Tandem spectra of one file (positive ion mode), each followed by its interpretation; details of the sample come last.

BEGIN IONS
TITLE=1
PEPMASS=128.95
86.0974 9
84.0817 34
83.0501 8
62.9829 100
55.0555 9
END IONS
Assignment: No confident match or formula. RT 18.3 min.

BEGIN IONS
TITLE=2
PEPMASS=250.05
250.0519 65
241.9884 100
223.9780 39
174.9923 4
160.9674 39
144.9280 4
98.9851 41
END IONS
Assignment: Likely inorganic or metal-containing ion. RT 18.3 min.

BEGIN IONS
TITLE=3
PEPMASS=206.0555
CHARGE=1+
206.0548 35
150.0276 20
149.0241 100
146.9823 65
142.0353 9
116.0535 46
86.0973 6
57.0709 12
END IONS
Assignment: Unassigned. RT 18.3 min.

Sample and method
Species: Nocardioides_sp
Mass spectrometer: Q Exactive
Preparation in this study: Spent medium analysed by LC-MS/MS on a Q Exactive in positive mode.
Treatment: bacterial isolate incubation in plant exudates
Strain: URHA0020
Material: spent medium
Method: Q Exactive, positive mode, LC-MS/MS
Study: Avena isolates exudates uptake
Tags: Avena, isolates, exudates, uptake
Accession: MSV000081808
